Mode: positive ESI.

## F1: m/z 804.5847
91.054   9 "C7H7+"; 93.070   11 "C7H9+"; 95.085   9 "C7H11+"
105.070   8 "C8H9+"; 107.085   8 "C8H11+"; 117.070   5 "C9H9+"
119.085   7 "C9H11+"; 120.966   24; 121.101   8 "C9H13+"
131.085   8 "C10H11+"; 133.101   7 "C10H13+"; 145.101   6 "C11H13+"
164.008   28; 184.073   11 "C5H15NO4P+"; 308.302   6
322.346   21 "C22H44N+"; 385.273   100 "C25H37O3+"; 420.323   26 "C22H47NO4P+"
492.256   7; 641.577   5; 663.558   19
761.535   24 "C44H76NO7P+•"
Interpretation: Best ion formula, uncertain: C47H83NO7P+. Confidence 0.89. It comes off at 59.7 min.

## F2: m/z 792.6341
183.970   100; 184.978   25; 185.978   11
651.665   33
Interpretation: Best ion formula, uncertain: C44H89NO8P+. The selected precursor is its M+2 isotope peak. It comes off at 59.8 min.

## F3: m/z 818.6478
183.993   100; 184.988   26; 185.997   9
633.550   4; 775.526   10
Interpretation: Best ion formula, uncertain: C47H89NNaO8+. This ion alone may not settle the call. It comes off at 59.8 min.

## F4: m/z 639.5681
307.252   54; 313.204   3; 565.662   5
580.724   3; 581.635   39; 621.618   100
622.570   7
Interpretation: Best ion formula, uncertain: C43H75O3+. This scan alone may not settle the call. Much of the strong signal is not assigned to this ion. It comes off at 59.8 min.

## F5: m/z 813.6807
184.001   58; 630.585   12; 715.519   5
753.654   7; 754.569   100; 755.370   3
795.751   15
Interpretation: Best ion formula, uncertain: C47H94N2O6P+. This scan alone may not settle the call. Much of the strong signal is not assigned to this ion. It comes off at 59.8 min.

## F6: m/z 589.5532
93.070   27 "C7H9+"; 95.085   64 "C7H11+"; 97.065   39 "C6H9O+"
97.101   37 "C7H13+"; 107.085   25 "C8H11+"; 109.101   43 "C8H13+"
111.117   14 "C8H15+"; 121.101   54 "C9H13+"; 123.116   22 "C9H15+"
135.117   40 "C10H15+"; 149.132   22 "C11H17+"; 279.267   74 "C19H35O+"
282.279   12; 305.294   32; 306.278   78
307.299   73 "C21H39O+"; 309.325   28; 310.310   100
323.305   52; 327.336   55; 334.310   11
571.544   12 "C39H71O2+"
Interpretation: Best ion formula, uncertain: C39H73O3+. Confidence 0.59. It comes off at 59.9 min.

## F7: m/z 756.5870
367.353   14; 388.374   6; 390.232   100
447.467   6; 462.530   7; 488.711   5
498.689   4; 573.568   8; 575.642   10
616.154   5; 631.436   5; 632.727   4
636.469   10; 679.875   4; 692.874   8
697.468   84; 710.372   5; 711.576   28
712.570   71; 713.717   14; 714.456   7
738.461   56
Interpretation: Best ion formula, uncertain: C43H83NO7P+. This scan alone may not settle the call. It comes off at 59.9 min.

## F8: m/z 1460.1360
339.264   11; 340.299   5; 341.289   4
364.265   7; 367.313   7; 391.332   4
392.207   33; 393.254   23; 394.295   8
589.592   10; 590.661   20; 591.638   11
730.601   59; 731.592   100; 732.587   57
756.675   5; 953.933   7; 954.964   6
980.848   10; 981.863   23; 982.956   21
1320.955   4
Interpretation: Best ion formula, uncertain: C82H161N2O14P2+. This ion alone may not settle the call. Much of the strong signal is not assigned to this ion. It comes off at 59.9 min.

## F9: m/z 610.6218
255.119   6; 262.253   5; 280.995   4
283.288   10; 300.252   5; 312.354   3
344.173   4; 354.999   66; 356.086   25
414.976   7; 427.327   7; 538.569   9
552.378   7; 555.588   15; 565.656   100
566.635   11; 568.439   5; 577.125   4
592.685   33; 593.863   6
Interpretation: Reads as siloxane background ion. This scan alone may not settle the call. Confidence 0.93. It comes off at 60.0 min.

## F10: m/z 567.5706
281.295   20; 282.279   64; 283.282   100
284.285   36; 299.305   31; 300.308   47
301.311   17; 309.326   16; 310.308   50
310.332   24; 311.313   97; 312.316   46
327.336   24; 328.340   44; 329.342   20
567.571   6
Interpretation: Ion formula C36H73N2O2+; adduct and structure open. The selected precursor is its M+2 isotope peak. It comes off at 60.0 min.

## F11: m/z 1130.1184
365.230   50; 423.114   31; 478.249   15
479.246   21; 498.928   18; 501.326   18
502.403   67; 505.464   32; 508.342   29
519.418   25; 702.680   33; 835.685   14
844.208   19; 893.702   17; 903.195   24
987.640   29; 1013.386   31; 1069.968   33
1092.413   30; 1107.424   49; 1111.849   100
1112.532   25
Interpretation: Ion formula C72H145N4O4+; adduct and structure open. This ion alone may not settle the call. Much of the strong signal is not assigned to this ion. It comes off at 60.1 min.

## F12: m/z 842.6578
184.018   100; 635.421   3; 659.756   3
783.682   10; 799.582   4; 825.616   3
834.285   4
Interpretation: Ion formula C48H93NO8P+; adduct and structure open. This scan alone may not settle the call. Much of the strong signal is not assigned to this ion. It comes off at 60.1 min.

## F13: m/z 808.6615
617.698   6; 628.720   16; 629.656   100 "C44H85O+"
630.696   3; 631.674   10 "C44H87O+"; 646.686   8 "C44H88NO+"
647.637   43 "C46H81N+•"; 750.597   3
Interpretation: Tentatively the lipid HexCer 42:3;O2 (C48H89NO8, [M+H]+). This scan alone may not settle the call. Confidence 0.58. It comes off at 60.2 min.

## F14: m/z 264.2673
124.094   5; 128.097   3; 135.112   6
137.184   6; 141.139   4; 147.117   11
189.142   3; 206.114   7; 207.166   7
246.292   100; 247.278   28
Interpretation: Ion formula C18H34N+; adduct and structure open. This ion alone may not settle the call. It comes off at 60.4 min.

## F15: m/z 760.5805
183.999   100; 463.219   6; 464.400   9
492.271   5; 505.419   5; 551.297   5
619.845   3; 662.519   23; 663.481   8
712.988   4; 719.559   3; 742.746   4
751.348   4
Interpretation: Best ion formula, uncertain: C42H83NO8P+. It comes off at 60.4 min.

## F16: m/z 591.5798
252.268   20 "C17H34N+"; 253.271   6; 307.310   25 "C20H39N2+"
308.294   100 "C20H38NO+"; 309.326   24 "C20H41N2+"; 310.310   100 "C20H40NO+"
325.321   36 "C20H41N2O+"; 327.336   36 "C20H43N2O+"; 591.583   3 "C38H75N2O2+ precursor"
Interpretation: Tentatively N-[2-[[(Z)-octadec-9-enoyl]amino]ethyl]octadecanamide, CCCCCCCCC=CCCCCCCCC(=O)NCCNC(=O)CCCCCCCCCCCCCCCCC or a related isomer (C38H74N2O2, [M+H]+). Confidence 0.63. It comes off at 60.6 min.
Candidates for C38H74N2O2 [M+H]+, with the chance of each: 0.63 N-[2-[[(Z)-octadec-9-enoyl]amino]ethyl]octadecanamide, CCCCCCCCC=CCCCCCCCC(=O)NCCNC(=O)CCCCCCCCCCCCCCCCC; 0.37 something else

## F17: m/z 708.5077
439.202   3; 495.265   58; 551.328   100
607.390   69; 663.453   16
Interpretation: Formula candidates: C44H71NO4P+ (score 0.10, explains 100%). Neutral losses: C2H7N to 663.453. It comes off at 60.6 min.

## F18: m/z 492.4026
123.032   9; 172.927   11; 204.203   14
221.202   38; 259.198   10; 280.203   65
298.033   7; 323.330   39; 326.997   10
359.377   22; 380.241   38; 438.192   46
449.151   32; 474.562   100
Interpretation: Best ion formula, uncertain: C30H54NO4+. This scan alone may not settle the call. It comes off at 60.7 min.

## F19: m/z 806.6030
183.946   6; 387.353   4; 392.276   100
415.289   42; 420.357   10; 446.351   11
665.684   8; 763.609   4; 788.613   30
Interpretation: Best ion formula, uncertain: C47H85NO7P+. This scan alone may not settle the call. It comes off at 60.7 min.

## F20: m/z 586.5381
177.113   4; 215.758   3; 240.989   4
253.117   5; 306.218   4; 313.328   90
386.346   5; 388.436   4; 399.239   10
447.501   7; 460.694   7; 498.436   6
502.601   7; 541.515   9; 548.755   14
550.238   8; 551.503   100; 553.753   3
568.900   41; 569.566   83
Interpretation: Ion C35H72NO5+, likely [M+NH4]+ of C35H68O5; structure open. It comes off at 60.7 min.

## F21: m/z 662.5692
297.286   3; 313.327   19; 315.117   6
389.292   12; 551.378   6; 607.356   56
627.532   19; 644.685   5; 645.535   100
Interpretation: Best ion formula, uncertain: C41H76NO5+. It comes off at 60.7 min.

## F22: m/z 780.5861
361.323   19; 389.301   11; 392.271   25
420.327   100 "C29H42NO+"; 737.571   15 "C43H80NO6P+•"; 762.596   28
Interpretation: Best ion formula, uncertain: C45H83NO7P+. This scan alone may not settle the call. Confidence 0.73. It comes off at 60.8 min.

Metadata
Source: Mus musculus
MS platform: LTQ Orbitrap Velos
Extract: MPLEx chloroform/methanol, lipid phase
Time: 1 days
Material: brain cortex
Strain: C57BL/6J
Method: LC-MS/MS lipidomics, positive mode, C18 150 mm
Treatment: mock (PBS)
Study: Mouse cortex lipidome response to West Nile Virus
